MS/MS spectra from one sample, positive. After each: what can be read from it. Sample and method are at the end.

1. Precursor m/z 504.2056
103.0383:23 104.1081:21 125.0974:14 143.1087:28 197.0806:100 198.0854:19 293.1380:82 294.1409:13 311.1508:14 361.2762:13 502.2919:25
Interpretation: Small ions: 143.1087 C8H15O2+, 104.1081 C5H14NO+, 103.0383 C4H7O3+. No confident formula. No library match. Eluted at 370 s. Energy setting: 20.

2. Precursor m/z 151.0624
71.0491:23 90.0545:11 110.0352:36[C4H4N3O+ (loss of C2H3N)] 112.0507:19[C4H6N3O+ (loss of C2HN)] 151.0619:100[C6H7N4O+ precursor]
Interpretation: Best ion formula, uncertain: C6H7N4O+. Eluted at 378 s. Energy setting: 20.

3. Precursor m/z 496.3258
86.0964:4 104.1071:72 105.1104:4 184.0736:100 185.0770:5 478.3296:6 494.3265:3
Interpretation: Small ions: 104.1071 C5H14NO+. Candidate ion formulas, none certain: C25H47NNaO7+ 0.11. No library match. Eluted at 383 s. Energy setting: 20.

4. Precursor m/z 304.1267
101.0596:6[C5H9O2+] 129.0552:100[C6H9O3+ (loss of C9H9N3O)] 130.0510:11[C5H8NO3+ (loss of C10H10N2O)] 130.0657:76[C9H8N+ (loss of C6H10N2O4)] 131.0690:6 141.0191:13[C6H5O4+ (loss of C9H13N3)] 147.0773:12[C5H11N2O3+ (loss of C10H7NO)] 158.0609:6[C10H8NO+ (loss of C5H10N2O3)]
Interpretation: [M+H]+ of C15H17N3O4; best candidate, uncertain: indol-3-ylacetylglutamine, NC(=O)CCC(NC(=O)Cc1c[nH]c2ccccc12)C(=O)O. Likely class: Carboxylic acids and derivatives. A better scan would help confirm this. Eluted at 383 s. Energy setting: 20.
Chance of each structure for C15H17N3O4 [M+H]+: indol-3-ylacetylglutamine, NC(=O)CCC(NC(=O)Cc1c[nH]c2ccccc12)C(=O)O: 57% | other: 43%

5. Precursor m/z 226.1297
70.0646:34 84.0445:34 85.0284:100[C4H5O2+ (loss of C4H15NO4)] 95.0863:27[C7H11+ (loss of CH9NO6)] 97.0279:30[C5H5O2+ (loss of C3H15NO4)] 116.0716:44 145.0495:45[C6H9O4+ (loss of C2H11NO2)]
Interpretation: Best ion formula, uncertain: C8H20NO6+. Eluted at 385 s. Energy setting: 20.

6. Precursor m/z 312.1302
91.0535:9[C7H7+] 180.0883:100[C7H10N5O+ (loss of C5H8O4)] 181.0923:7
Interpretation: Tentatively N2,N2-Dimethylguanosine, CN(C)c1nc2c(ncn2C2OC(CO)C(O)C2O)c(=O)[nH]1 or a related isomer (C12H17N5O5, [M+H]+). Likely class: Purine nucleosides. Eluted at 391 s. Energy setting: 20.
Chance of each structure for C12H17N5O5 [M+H]+: N2,N2-Dimethylguanosine, CN(C)c1nc2c(ncn2C2OC(CO)C(O)C2O)c(=O)[nH]1: 28% | CCNc1nc2c(=O)[nH]cnc2n1C1OC(CO)C(O)C1O: 4% | other: 68%

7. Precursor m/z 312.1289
91.0543:4 180.0881:100[C7H10N5O+ (loss of C5H8O4)] 181.0901:9
Interpretation: Tentatively N2,N2-Dimethylguanosine, CN(C)c1nc2c(ncn2C2OC(CO)C(O)C2O)c(=O)[nH]1 or a related isomer (C12H17N5O5, [M+H]+). Likely class: Purine nucleosides. Eluted at 392 s. Energy setting: 20.
Chance of each structure for C12H17N5O5 [M+H]+: N2,N2-Dimethylguanosine, CN(C)c1nc2c(ncn2C2OC(CO)C(O)C2O)c(=O)[nH]1: 28% | CCNc1nc2c(=O)[nH]cnc2n1C1OC(CO)C(O)C1O: 4% | other: 68%

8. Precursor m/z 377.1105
120.0666:26[C4H10NO3+] 183.0682:11 201.0773:100[C10H9N4O+ (loss of C6H8O6)] 257.1144:9 377.1077:39[C16H17N4O7+ precursor]
Interpretation: Ion C16H17N4O7+, likely [M+H]+ of C16H16N4O7; structure open. A better scan would help confirm this. Eluted at 401 s. Energy setting: 20.
Chance of each structure for C16H16N4O7 [M+H]+: O=C(O)C1OC(OCc2nnc3c4ccccc4cnn23)C(O)C(O)C1O (in silico): 15% | other: 85%

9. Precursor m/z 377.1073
137.0597:5[C8H9O2+] 183.0654:14 201.0770:100[C10H9N4O+ (loss of C6H8O6)] 202.0801:10 264.2692:5 377.1086:55[C16H17N4O7+ precursor]
Interpretation: Ion C16H17N4O7+, likely [M+H]+ of C16H16N4O7; structure open. A better scan would help confirm this. Eluted at 404 s. Energy setting: 20.
Chance of each structure for C16H16N4O7 [M+H]+: O=C(O)C1OC(OCc2nnc3c4ccccc4cnn23)C(O)C(O)C1O (in silico): 15% | other: 85%

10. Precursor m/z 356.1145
116.1074:50[C6H14NO+ (*CC(O)CNC(C)C)] 163.0396:93[C9H7O3+ (loss of C7H15NO3S)] 276.1580:80[C16H22NO3+ (*Oc1ccc(OCC(O)CNC(C)C)c2ccccc12)] 339.0695:35 356.1162:100[C16H22NO6S+ precursor]
Interpretation: Likely 4-Hydroxypropanolol-sulfate, CC(C)NCC(O)COc1ccc(OS(=O)(=O)O)c2ccccc12 (C16H21NO6S, [M+H]+). Likely class: Naphthalenes. A better scan would help confirm this. Eluted at 404 s. Energy setting: 20.
Chance of each structure for C16H21NO6S [M+H]+: 4-Hydroxypropanolol-sulfate, CC(C)NCC(O)COc1ccc(OS(=O)(=O)O)c2ccccc12: 80% | other: 20%

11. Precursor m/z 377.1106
151.1127:3 183.0671:43 184.0706:4 201.0771:100[C10H9N4O+ (loss of C6H8O6)] 202.0801:12 264.2657:3 377.1093:78[C16H17N4O7+ precursor]
Interpretation: Ion C16H17N4O7+, likely [M+H]+ of C16H16N4O7; structure open. Eluted at 410 s. Energy setting: 20.
Chance of each structure for C16H16N4O7 [M+H]+: O=C(O)C1OC(OCc2nnc3c4ccccc4cnn23)C(O)C(O)C1O (in silico): 21% | other: 79%

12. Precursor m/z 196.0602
69.0335:100[C4H5O+ (loss of C5H5NO3)] 99.0447:14[C5H7O2+ (loss of C4H3NO2)] 121.0290:49[C7H5O2+ (loss of C2H5NO2)] 133.0328:33 163.0432:41 181.0538:69
Interpretation: Best ion formula, uncertain: C9H10NO4+. Eluted at 414 s. Energy setting: 20.

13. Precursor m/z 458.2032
151.0762:100[C9H11O2+] 247.1310:39[C15H19O3+] 265.1422:69[C15H21O4+ (loss of C6H11NO6)] 266.1466:18 327.0864:41[C18H15O6+ (loss of C3H17NO4)] 458.2022:46[C21H32NO10+ precursor]
Interpretation: Tentatively gamma-CEHC glucuronide, Cc1c(OC2OC(C(=O)O)C(O)C(O)C2O)cc2c(c1C)OC(C)(CCC(=O)O)CC2 or a related isomer (C21H28O10, [M+NH4]+). Eluted at 419 s. Energy setting: 20.
Chance of each structure for C21H28O10 [M+NH4]+: gamma-CEHC glucuronide, Cc1c(OC2OC(C(=O)O)C(O)C(O)C2O)cc2c(c1C)OC(C)(CCC(=O)O)CC2: 33% | other: 67%

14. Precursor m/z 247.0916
73.0290:18[C3H5O2+ (loss of C6H10N2O4)] 84.0445:15[C4H6NO+ (loss of C5H9NO5)] 97.0282:57[C5H5O2+ (loss of C4H10N2O4)] 113.0351:81[C4H5N2O2+ (loss of C5H10O4)] 114.0672:23 115.0401:18 115.0503:100[C4H7N2O2+ (loss of C5H8O4)] 126.0550:14[C6H8NO2+ (loss of C3H7NO4)] 127.0513:16[C5H7N2O2+ (loss of C4H8O4)] 133.0506:20[C5H9O4+ (loss of C4H6N2O2)] 146.0600:27 157.0614:19[C6H9N2O3+ (loss of C3H6O3)] 188.0706:28
Interpretation: [M+H]+ of C9H14N2O6; best candidate, uncertain: 5,6-Dihydrouridine, O=C1CCN(C2OC(CO)C(O)C2O)C(=O)N1. Eluted at 424 s. Energy setting: 20.
Chance of each structure for C9H14N2O6 [M+H]+: 5,6-Dihydrouridine, O=C1CCN(C2OC(CO)C(O)C2O)C(=O)N1: 53% | other: 47%

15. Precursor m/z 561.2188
129.0657:9[C5H9N2O2+] 130.0496:23[C5H8NO3+] 147.0761:8[C5H11N2O3+] 264.0855:7 281.1130:100 282.1150:18 347.2222:7
Interpretation: Ion C26H33N4O10+, likely [2M+H]+ of C13H16N2O5; structure open. Likely class: Carboxylic acids and derivatives. This ion alone may not settle the call. Eluted at 439 s. Energy setting: 20.

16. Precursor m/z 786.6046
184.0726:100[C5H15NO4P+] 185.0745:13 784.5801:62 786.5991:96[C44H85NO8P+ precursor]
Interpretation: Ion formula C44H85NO8P+; adduct and structure open. Likely class: Glycerophospholipids. A better scan would help confirm this. Eluted at 443 s. Energy setting: 20.

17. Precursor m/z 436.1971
198.0582:5 260.1651:36[C16H22NO2+ (loss of C6H8O6)] 261.1706:6 436.1964:100[C22H30NO8+ precursor]
Interpretation: [M+H]+ of C22H29NO8; probably Propranolol glucuronide, CC(C)NCC(COc1cccc2ccccc12)OC1OC(C(=O)O)C(O)C(O)C1O or a near isomer. A better scan would help confirm this. Eluted at 447 s. Energy setting: 20.
Chance of each structure for C22H29NO8 [M+H]+: Propranolol glucuronide, CC(C)NCC(COc1cccc2ccccc12)OC1OC(C(=O)O)C(O)C(O)C1O: 73% | other: 27%

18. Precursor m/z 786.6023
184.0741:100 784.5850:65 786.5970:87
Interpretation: Ion formula C44H85NO8P+; adduct and structure open. Likely class: Glycerophospholipids. A better scan would help confirm this. Eluted at 448 s. Energy setting: 20.

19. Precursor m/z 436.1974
98.0974:2[C6H12N+] 113.0232:2[C5H5O3+] 116.1078:3[C6H14NO+] 141.0195:2[C6H5O4+] 183.0805:5[C13H11O+] 260.1642:28[C16H22NO2+ (loss of C6H8O6)] 261.1689:6 436.1976:100[C22H30NO8+ precursor]
Interpretation: [M+H]+ of C22H29NO8; probably Propranolol glucuronide, CC(C)NCC(COc1cccc2ccccc12)OC1OC(C(=O)O)C(O)C(O)C1O or a near isomer. Eluted at 453 s. Energy setting: 20.
Chance of each structure for C22H29NO8 [M+H]+: Propranolol glucuronide, CC(C)NCC(COc1cccc2ccccc12)OC1OC(C(=O)O)C(O)C(O)C1O: 78% | other: 22%

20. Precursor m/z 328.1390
103.0394:91[C4H7O3+] 120.0812:100[C8H10N+] 162.0909:36[C10H12NO+ (loss of C5H10O6)] 166.0874:86[C9H12NO2+ (loss of C6H10O5)] 265.1250:38 328.1390:39[C15H22NO7+ precursor]
Interpretation: Best ion formula, uncertain: C15H22NO7+. Eluted at 464 s. Energy setting: 20.
Chance of each structure for C15H21NO7 [M+H]+: O=CC(NC(Cc1ccccc1)C(=O)O)C(O)C(O)C(O)CO: 17% | other: 83%

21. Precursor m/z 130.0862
84.0446:100[C4H6NO+ (loss of C2H6O)] 84.0810:37[C5H10N+ (loss of CH2O2)] 130.0871:6[C6H12NO2+ precursor]
Interpretation: Ion formula C6H12NO2+; adduct and structure open. A better scan would help confirm this. The spectrum may be mixed. Eluted at 475 s. Energy setting: 20.
Chance of each structure for C6H11NO2 [M+H]+: cycloleucine, NC1(C(=O)O)CCCC1: 10% | Isonipecotic acid, O=C(O)C1CCNCC1: 5% | Pipecolic acid, O=C(O)C1CCCCN1: 3% | other: 82%

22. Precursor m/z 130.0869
73.0639:9[C4H9O+ (loss of C2H3NO)] 82.0648:7[C5H8N+ (loss of CH4O2)] 84.0442:62[C4H6NO+ (loss of C2H6O)] 84.0805:100[C5H10N+ (loss of CH2O2)] 130.0872:22[C6H12NO2+ precursor]
Interpretation: Ion C6H12NO2+, likely [M+H]+ of C6H11NO2; structure open. The spectrum may be mixed. Eluted at 477 s. Energy setting: 20.
Chance of each structure for C6H11NO2 [M+H]+: cycloleucine, NC1(C(=O)O)CCCC1: 11% | Isonipecotic acid, O=C(O)C1CCNCC1: 5% | Pipecolic acid, O=C(O)C1CCCCN1: 3% | other: 81%

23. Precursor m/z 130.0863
73.0643:11[C4H9O+ (loss of C2H3NO)] 84.0440:17[C4H6NO+ (loss of C2H6O)] 84.0806:100[C5H10N+ (loss of CH2O2)] 85.0844:9 130.0873:20[C6H12NO2+ precursor]
Interpretation: [M+H]+ of C6H11NO2; best candidate, uncertain: Pipecolic acid, O=C(O)C1CCCCN1. Likely class: Carboxylic acids and derivatives. Eluted at 485 s. Energy setting: 20.
Chance of each structure for C6H11NO2 [M+H]+: Pipecolic acid, O=C(O)C1CCCCN1: 69% | other: 31%

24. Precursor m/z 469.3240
118.0867:46[C5H12NO2+] 235.1646:100[C10H23N2O4+] 236.1676:11 352.2432:16[C15H34N3O6+ (loss of C5H11NO2)]
Interpretation: Best ion formula, uncertain: C20H45N4O8+. Eluted at 486 s. Energy setting: 20.

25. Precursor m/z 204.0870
70.0649:68[C4H8N+ (loss of C4H6O5)] 71.0600:79 84.0444:83[C4H6NO+ (loss of C4H8O4)] 126.0547:51[C6H8NO2+ (loss of C2H6O3)] 138.0559:64[C7H8NO2+ (loss of CH6O3)] 144.0651:50[C6H10NO3+ (loss of C2H4O2)] 144.1024:100
Interpretation: Ion formula C8H14NO5+; adduct and structure open. A better scan would help confirm this. Eluted at 487 s. Energy setting: 20.
Chance of each structure for C8H15NO6 [M+H-H2O]+: N-acetylglucosamine, CC(=O)NC1C(O)OC(CO)C(O)C1O: 29% | N-Acetyl-D-Mannosamine, CC(=O)NC(C=O)C(O)C(O)C(O)CO: 15% | CC(=O)NC1C(O)C(O)OC(CO)C1O: 5% | other: 51%

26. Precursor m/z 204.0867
70.0647:44[C4H8N+ (loss of C4H6O5)] 71.0604:70 126.0561:49[C6H8NO2+ (loss of C2H6O3)] 138.0560:100[C7H8NO2+ (loss of CH6O3)] 144.0653:47[C6H10NO3+ (loss of C2H4O2)]
Interpretation: Ion formula C8H14NO5+; adduct and structure open. Eluted at 491 s. Energy setting: 20.
Chance of each structure for C8H15NO6 [M+H-H2O]+: N-acetylglucosamine, CC(=O)NC1C(O)OC(CO)C(O)C1O: 30% | N-Acetyl-D-Mannosamine, CC(=O)NC(C=O)C(O)C(O)C(O)CO: 17% | CC(=O)NC1C(O)C(O)OC(CO)C1O: 5% | other: 48%

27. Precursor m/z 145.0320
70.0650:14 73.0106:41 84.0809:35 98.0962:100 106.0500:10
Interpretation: No confident formula. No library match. Eluted at 495 s. Energy setting: 20.

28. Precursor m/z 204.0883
70.0651:39[C4H8N+ (loss of C4H6O5)] 71.0596:58 96.0443:25[C5H6NO+ (loss of C3H8O4)] 98.0600:30[C5H8NO+ (loss of C3H6O4)] 138.0559:100[C7H8NO2+ (loss of CH6O3)]
Interpretation: Ion formula C8H14NO5+; adduct and structure open. Eluted at 496 s. Energy setting: 20.
Chance of each structure: N-acetylglucosamine, CC(=O)NC1C(O)OC(CO)C(O)C1O as [M+H-H2O]+: 30% | 2-Acetamidoglucal, CC(=O)NC1=COC(CO)C(O)C1O as [M+H]+: 5% | CC(=O)NC1C2OCC(O2)C(O)C1O as [M+H]+: 4% | other: 61%

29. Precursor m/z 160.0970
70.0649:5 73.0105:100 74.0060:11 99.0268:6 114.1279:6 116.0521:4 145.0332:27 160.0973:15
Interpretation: Ion formula C7H14NO3+; adduct and structure open. A better scan would help confirm this. Much of the strong signal is not assigned to this ion. Eluted at 509 s. Energy setting: 20.

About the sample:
Species: Homo sapiens
Instrument: Bruker Impact II QqTOF
Clinical group: decompensated NAFLD-related cirrhosis
Material: serum
Method: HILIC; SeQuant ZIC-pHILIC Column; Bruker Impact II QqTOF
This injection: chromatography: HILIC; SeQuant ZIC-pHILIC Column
Data set: Cirrhosis-related metabolomics study
